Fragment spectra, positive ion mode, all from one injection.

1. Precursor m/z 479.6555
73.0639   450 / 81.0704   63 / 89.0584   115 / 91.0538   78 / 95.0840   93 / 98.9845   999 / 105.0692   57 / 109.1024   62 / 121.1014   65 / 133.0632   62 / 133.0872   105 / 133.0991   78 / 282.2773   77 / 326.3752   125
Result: Low-mass fragments fit 121.1014 C9H13+, 91.0538 C7H7+, 81.0704 C6H9+. Elutes at 11.6 min.

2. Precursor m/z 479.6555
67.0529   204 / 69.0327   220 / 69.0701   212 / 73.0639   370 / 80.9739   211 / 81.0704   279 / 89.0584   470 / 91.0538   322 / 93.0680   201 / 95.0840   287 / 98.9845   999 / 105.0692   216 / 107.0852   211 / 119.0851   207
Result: Low-mass fragments fit 119.0851 C9H11+, 107.0852 C8H11+, 91.0538 C7H7+, 81.0704 C6H9+, 69.0701 C5H9+. Elutes at 11.6 min.

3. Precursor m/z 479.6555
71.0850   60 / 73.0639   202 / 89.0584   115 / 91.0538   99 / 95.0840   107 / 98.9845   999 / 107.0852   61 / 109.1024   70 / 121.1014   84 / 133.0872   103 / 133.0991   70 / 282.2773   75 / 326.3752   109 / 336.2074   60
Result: Low-mass fragments fit 121.1014 C9H13+, 107.0852 C8H11+, 91.0538 C7H7+. Elutes at 11.6 min.

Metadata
Source given for the study: Water
Method: in-house method, reversed-phase LC-HRMS
Material: drinking water passive sampler extract
Tags: Network
